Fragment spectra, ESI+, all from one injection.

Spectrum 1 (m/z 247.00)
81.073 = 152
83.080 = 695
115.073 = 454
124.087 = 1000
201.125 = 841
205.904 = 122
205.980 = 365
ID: Likely inorganic or metal-containing ion. A better scan would help confirm this. RT 18.1 min.

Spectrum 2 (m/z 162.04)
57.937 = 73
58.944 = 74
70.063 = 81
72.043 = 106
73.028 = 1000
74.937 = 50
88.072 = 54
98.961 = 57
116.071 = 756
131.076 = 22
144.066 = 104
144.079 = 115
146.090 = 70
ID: Formula: undetermined. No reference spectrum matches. RT 18.1 min.

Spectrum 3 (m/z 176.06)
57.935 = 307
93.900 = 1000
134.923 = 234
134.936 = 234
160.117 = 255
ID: Likely inorganic or metal-containing ion. A better scan would help confirm this. RT 18.1 min.

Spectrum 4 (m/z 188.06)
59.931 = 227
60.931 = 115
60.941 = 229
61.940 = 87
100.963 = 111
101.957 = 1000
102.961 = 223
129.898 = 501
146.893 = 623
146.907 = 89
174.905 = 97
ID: Likely inorganic or metal-containing ion. RT 18.1 min.

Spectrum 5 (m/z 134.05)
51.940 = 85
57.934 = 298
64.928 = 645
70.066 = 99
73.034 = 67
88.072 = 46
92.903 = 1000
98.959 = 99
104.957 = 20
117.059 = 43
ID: Likely inorganic or metal-containing ion. A better scan would help confirm this. RT 18.1 min.

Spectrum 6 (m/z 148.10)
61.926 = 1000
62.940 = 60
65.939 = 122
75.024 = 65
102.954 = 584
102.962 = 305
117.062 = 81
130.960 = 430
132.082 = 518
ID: Likely inorganic or metal-containing ion. RT 18.1 min.

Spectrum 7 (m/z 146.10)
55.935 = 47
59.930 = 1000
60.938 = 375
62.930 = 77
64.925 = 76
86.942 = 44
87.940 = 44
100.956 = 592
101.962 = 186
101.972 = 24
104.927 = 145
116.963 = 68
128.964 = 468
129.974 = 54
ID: Likely inorganic or metal-containing ion. RT 18.1 min.

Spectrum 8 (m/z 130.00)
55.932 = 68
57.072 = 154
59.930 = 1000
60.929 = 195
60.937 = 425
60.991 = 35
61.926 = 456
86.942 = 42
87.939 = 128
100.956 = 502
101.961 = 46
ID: Likely inorganic or metal-containing ion. RT 18.1 min.

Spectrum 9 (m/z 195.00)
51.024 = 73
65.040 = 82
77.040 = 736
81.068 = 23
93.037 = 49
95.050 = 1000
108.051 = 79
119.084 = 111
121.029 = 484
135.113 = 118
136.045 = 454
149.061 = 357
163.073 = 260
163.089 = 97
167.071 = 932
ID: Formula: undetermined. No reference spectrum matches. The spectrum may be mixed. RT 18.1 min.

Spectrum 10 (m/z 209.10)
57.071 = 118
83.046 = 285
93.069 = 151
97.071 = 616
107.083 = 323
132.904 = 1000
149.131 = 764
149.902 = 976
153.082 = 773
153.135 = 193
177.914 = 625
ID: Likely inorganic or metal-containing ion. A better scan would help confirm this. RT 18.1 min.

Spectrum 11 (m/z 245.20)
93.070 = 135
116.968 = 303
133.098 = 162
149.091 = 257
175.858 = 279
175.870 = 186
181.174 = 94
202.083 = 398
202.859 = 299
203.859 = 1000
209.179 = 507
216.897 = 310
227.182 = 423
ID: Likely inorganic or metal-containing ion. A better scan would help confirm this. RT 18.1 min.

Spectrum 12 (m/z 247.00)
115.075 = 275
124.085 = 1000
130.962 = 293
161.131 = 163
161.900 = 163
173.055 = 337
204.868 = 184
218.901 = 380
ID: Likely inorganic or metal-containing ion. A better scan would help confirm this. RT 18.1 min.

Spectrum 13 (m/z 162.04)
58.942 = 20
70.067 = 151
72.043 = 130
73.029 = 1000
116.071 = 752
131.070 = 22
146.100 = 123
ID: Formula: undetermined. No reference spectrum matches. RT 18.1 min.

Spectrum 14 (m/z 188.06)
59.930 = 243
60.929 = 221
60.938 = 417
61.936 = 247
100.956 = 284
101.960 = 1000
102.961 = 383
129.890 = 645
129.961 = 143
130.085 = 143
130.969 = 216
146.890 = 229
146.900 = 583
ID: Likely inorganic or metal-containing ion. RT 18.1 min.

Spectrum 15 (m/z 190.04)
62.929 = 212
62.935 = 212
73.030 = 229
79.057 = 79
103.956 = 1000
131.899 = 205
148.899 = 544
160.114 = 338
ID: Likely inorganic or metal-containing ion. A better scan would help confirm this. RT 18.1 min.

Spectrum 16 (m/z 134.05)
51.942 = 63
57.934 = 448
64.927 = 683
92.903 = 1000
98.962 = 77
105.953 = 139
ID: Likely inorganic or metal-containing ion. RT 18.1 min.

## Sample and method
Species: Mus musculus
Mass spectrometer: ABI Sciex 5600 TripleTOF
Study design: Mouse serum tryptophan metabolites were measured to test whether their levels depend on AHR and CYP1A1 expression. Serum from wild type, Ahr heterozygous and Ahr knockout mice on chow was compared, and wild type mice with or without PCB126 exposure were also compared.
Run details: treatment: PCB126; material: serum; genotype: wild type
Dataset: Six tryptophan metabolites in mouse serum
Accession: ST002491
